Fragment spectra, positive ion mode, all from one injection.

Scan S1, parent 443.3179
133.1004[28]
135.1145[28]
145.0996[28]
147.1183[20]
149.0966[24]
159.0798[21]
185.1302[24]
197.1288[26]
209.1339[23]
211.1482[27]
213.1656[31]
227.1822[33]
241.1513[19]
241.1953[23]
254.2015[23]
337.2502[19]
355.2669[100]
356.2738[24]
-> Ion formula probably C28H43O4+. A better scan would help confirm this. RT = 9.2 min.
Fragment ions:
  133.1004 = C10H13+
  145.0996 = C11H13+
  147.1183 = C11H15+
  149.0966 = C10H13O+
  159.0798 = C11H11O+
  209.1339 = C16H17+
  211.1482 = C16H19+
  213.1656 = C16H21+
  241.1953 = C18H25+
  337.2502 = C24H33O+
  355.2669 = C24H35O2+ (loss of C4H8O2)

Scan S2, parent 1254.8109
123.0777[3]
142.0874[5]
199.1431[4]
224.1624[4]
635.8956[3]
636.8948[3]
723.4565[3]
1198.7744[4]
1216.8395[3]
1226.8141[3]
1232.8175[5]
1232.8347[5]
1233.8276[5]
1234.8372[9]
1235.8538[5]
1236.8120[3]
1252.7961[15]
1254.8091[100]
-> Ion formula probably C62H109N11NaO14+. Another ion of the same compound would help confirm this. RT = 9.2 min

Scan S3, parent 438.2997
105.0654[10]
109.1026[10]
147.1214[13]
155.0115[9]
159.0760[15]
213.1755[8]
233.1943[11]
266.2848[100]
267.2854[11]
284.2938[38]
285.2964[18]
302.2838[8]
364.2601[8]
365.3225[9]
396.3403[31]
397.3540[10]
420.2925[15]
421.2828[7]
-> Tentatively the lipid LPE O-16:1 (C21H44NO6P, [M+H]+). RT = 9.4 min.
Fragment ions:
  109.1026 = C8H13+
  266.2848 = C18H36N+
  284.2938 = C18H38NO+
  364.2601 = C18H39NO4P+ (loss of C3H6O2)

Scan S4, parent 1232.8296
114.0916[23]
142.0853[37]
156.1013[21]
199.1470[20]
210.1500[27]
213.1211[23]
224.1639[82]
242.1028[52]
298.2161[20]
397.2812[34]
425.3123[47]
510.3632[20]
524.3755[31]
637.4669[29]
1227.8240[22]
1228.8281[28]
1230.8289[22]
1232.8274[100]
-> Ion C62H110N11O14+, likely [M+H]+ of C62H109N11O14; structure open. RT = 9.3 min.
Possible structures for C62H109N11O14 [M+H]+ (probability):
  cyclosporin A metabolite M1A, CCC1NC(=O)C(C(O)C(C)CC=CC(=O)O)N(C)C(=O)C(C(C)C)N(C)C(=O)C(CC(C)C)N(C)C(=O)C(CC(C)C)N(C)C(=O)C(C)NC(=O)C(C)NC(=O)C(CC(C)C)N(C)C(=O)C(C(C)C)NC(=O)C(CC(C)C)N(C)C(=O)CN(C)C1=O 34%
  CCC1NC(=O)C(C(OC(C)=O)C(C)CC=O)N(C)C(=O)C(C(C)C)N(C)C(=O)C(CC(C)C)N(C)C(=O)C(CC(C)C)N(C)C(=O)C(C)NC(=O)C(C)NC(=O)C(CC(C)C)N(C)C(=O)C(C(C)C)NC(=O)C(CC(C)C)N(C)C(=O)CN(C)C1=O 13%
  CC=CCC(C)C(O)C1C(=O)NC(CC(=O)O)C(=O)N(C)CC(=O)N(C)C(CC(C)C)C(=O)NC(C(C)C)C(=O)N(C)C(CC(C)C)C(=O)NC(C)C(=O)NC(C)C(=O)N(C)C(CC(C)C)C(=O)N(C)C(CC(C)C)C(=O)N(C)C(C(C)C)C(=O)N1C 8%
  CC=CCC(C)C(O)C1C(=O)NC(CC)C(=O)N(C)CC(=O)N(C)C(C(C)OC(C)=O)C(=O)NC(C(C)C)C(=O)N(C)C(CC(C)C)C(=O)NC(C)C(=O)NC(C)C(=O)N(C)C(CC(C)C)C(=O)N(C)C(CC(C)C)C(=O)N(C)C(C(C)C)C(=O)N1C 3%
  not listed 42%
Fragment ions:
  114.0916 = C6H12NO+
  156.1013 = C8H14NO2+
  199.1470 = C15H19+
  210.1500 = C12H20NO2+
  1232.8274 = C62H110N11O14+ (precursor)

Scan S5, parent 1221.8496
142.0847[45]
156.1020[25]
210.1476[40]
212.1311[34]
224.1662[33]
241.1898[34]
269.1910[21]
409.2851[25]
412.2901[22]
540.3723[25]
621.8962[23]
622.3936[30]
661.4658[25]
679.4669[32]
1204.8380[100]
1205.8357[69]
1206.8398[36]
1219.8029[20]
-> Ion formula probably C61H113N12O13+. RT = 8.8 min.
Possible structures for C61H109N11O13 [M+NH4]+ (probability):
  CC=CCC(C)C(O)C1C(=O)NC(CC)C(=O)N(C)CC(=O)N(C)C(CC(C)C)C(=O)NC(C(C)O)C(=O)N(C)C(CC(C)C)C(=O)NC(C)C(=O)NC(C)C(=O)N(C)C(CC(C)C)C(=O)N(C)C(CC(C)C)C(=O)N(C)C(C(C)C)C(=O)N1C 7%
  CC=CCC(C)C(O)C1C(=O)NC(C)C(=O)N(C)CC(=O)N(C)C(CC(C)CO)C(=O)NC(C(C)C)C(=O)N(C)C(CC(C)C)C(=O)NC(C)C(=O)NC(C)C(=O)N(C)C(CC(C)C)C(=O)N(C)C(CC(C)C)C(=O)N(C)C(C(C)C)C(=O)N1C 4%
  not listed 89%
Fragment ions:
  156.1020 = C8H14NO2+
  224.1662 = C13H22NO2+
  1204.8380 = C61H110N11O13+ (loss of NH3)

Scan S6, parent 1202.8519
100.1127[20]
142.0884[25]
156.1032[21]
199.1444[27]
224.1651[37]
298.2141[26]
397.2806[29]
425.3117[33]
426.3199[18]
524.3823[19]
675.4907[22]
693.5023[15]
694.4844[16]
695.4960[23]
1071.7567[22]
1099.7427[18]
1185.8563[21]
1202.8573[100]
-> Ion C62H112N11O12+, likely [M+H]+ of C62H111N11O12; structure open. RT = 9.1 min.
Possible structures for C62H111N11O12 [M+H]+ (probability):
  Isocyclosporin A, CC=CCC(C)C1OC(=O)C(C(C)C)N(C)C(=O)C(CC(C)C)N(C)C(=O)C(CC(C)C)N(C)C(=O)C(C)NC(=O)C(C)NC(=O)C(CC(C)C)N(C)C(=O)C(C(C)C)NC(=O)C(CC(C)C)N(C)C(=O)CN(C)C(=O)C(CC)NC(=O)C1NC 14%
  CC=CCC(C)C(O)C1C(=O)NC(CC)C(=O)N(C)CC(=O)N(C)C(CCCC)C(=O)NC(C(C)C)C(=O)N(C)C(CC(C)C)C(=O)NC(C)C(=O)NC(C)C(=O)N(C)C(CC(C)C)C(=O)N(C)C(CC(C)C)C(=O)N(C)C(C(C)C)C(=O)N1C 4%
  CC=CCC(C)C(O)C1NC(=O)C(C(C)C)N(C)C(=O)C(CC(C)C)N(C)C(=O)C(CC(C)C)N(C)C(=O)C(C)NC(=O)C(C)NC(=O)C(CC(C)C)N(C)C(=O)C(C(C)C)NC(=O)C(CC(C)C)N(C)C(=O)CN(C)C(=O)C(C(C)C)NC1=O 3%
  CC=CCC(C)C(O)C1C(=O)NC(CC)C(=O)N(C)CC(=O)N(C)C(C(C)CC)C(=O)NC(C(C)C)C(=O)N(C)C(CC(C)C)C(=O)NC(C)C(=O)NC(C)C(=O)N(C)C(CC(C)C)C(=O)N(C)C(CC(C)C)C(=O)N(C)C(C(C)C)C(=O)N1C 3%
  not listed 76%
Fragment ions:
  100.1127 = C6H14N+
  156.1032 = C8H14NO2+
  199.1444 = C10H19N2O2+
  224.1651 = C13H22NO2+
  1202.8573 = C62H112N11O12+ (precursor)

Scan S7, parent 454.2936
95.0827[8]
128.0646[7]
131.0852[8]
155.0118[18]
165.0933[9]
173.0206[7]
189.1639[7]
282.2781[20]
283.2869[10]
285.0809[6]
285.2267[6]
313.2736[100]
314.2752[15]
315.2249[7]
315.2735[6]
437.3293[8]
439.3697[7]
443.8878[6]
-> Tentatively the lipid LPE 16:0 (C21H44NO7P, [M+H]+). RT = 9.0 min.
Fragment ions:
  131.0852 = C10H11+
  173.0206 = C3H10O6P+
  189.1639 = C14H21+
  282.2781 = C18H36NO+
  313.2736 = C19H37O3+

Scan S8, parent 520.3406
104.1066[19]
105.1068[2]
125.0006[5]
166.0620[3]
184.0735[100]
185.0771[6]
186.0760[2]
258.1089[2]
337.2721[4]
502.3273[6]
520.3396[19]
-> Ion C26H51NO7P+, likely [M+H]+ of C26H50NO7P; structure open. RT = 8.8 min.
Fragment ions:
  104.1066 = C5H14NO+
  125.0006 = C2H6O4P+
  502.3273 = C26H49NO6P+ (loss of H2O)
  520.3396 = C26H51NO7P+ (precursor)

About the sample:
The study covers: Homo sapiens, Rattus norvegicus
Instrument: maXis
Preparation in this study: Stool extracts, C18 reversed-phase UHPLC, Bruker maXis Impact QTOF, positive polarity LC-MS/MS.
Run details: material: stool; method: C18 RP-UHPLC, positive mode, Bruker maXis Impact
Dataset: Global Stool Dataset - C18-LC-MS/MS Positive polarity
